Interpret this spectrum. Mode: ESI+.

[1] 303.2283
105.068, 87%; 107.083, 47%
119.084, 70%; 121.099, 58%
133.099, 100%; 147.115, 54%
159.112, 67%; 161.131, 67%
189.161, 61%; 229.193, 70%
Best ion formula, uncertain: C20H31O2+. A better scan would help confirm this. Confidence 0.74. RT = 558 s.
Peak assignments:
m/z 229.193 C17H25+ (loss of C3H6O2)
m/z 161.131 C12H17+ (loss of C8H14O2)
m/z 147.115 C11H15+ (loss of C9H16O2)
m/z 133.099 C10H13+ (loss of C10H18O2)
m/z 119.084 C9H11+ (loss of C11H20O2)
m/z 107.083 C8H11+ (loss of C12H20O2)
m/z 105.068 C8H9+ (loss of C12H22O2)

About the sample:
Sample origin: Homo sapiens
MS platform: maXis
Study design: MS/MS data were collected from human stool samples in a time course study.
Material: stool
Method: maXis instrument, MS/MS
Title: Human Stool Study from Human Stool
